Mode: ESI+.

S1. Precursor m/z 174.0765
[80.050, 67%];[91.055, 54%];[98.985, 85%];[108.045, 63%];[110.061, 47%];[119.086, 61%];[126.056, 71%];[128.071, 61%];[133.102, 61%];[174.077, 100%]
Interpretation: Ion formula probably C7H12NO4+. (p = 0.76). tR 17.2 min.
Peak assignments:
  80.050 = C5H6N+ loss of C2H6O4
  108.045 = C6H6NO+ loss of CH6O3
  110.061 = C6H8NO+ loss of CH2O2 + H2O
  126.056 = C6H8NO2+ loss of CH4O2
  128.071 = C6H10NO2+ loss of CH2O2
  174.077 = C7H12NO4+ precursor

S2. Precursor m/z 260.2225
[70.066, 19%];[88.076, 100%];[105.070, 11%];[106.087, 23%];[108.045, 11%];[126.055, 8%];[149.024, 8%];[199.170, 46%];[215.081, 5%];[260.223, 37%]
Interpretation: Ion C14H30NO3+, likely [M+H]+ of C14H29NO3; structure open. Likely class: Fatty Acyls. (p = 0.97). tR 17.2 min.
Peak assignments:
  70.066 = C4H8N+ loss of C10H22O3
  88.076 = C4H10NO+ loss of C10H20O2
  105.070 = C8H9+ loss of C6H21NO3
  106.087 = C4H12NO2+ loss of C10H18O
  199.170 = C12H23O2+ loss of C2H7NO
  260.223 = C14H30NO3+ precursor
Chance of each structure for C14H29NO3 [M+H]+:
  N,N-bis(2-hydroxyethyl)decanamide, CCCCCCCCCC(=O)N(CCO)CCO, p=0.30
  2-(2-hydroxyethylamino)ethyl decanoate, CCCCCCCCCC(=O)OCCNCCO, p=0.12
  none of these, p=0.58

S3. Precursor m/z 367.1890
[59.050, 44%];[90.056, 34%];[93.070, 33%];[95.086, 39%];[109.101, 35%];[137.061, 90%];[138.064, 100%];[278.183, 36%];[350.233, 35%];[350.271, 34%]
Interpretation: Ion formula probably C21H28NaO4+. This scan alone may not settle the call. (p = 0.83). tR 17.2 min.
Peak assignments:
  59.050 = C3H7O+
  93.070 = C7H9+
  95.086 = C7H11+
  109.101 = C8H13+
  137.061 = C8H9O2+
Chance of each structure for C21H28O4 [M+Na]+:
  11-Nor-9-carboxy-.DELTA.9-THC, CCCCCc1cc(O)c2c(c1)OC(C)(C)C1CCC(C(=O)O)=CC21, p=0.18
  none of these, p=0.82

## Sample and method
Source: Cyrtopodium glutiniferum
Mass spectrometer: Q Exactive Plus
Preparation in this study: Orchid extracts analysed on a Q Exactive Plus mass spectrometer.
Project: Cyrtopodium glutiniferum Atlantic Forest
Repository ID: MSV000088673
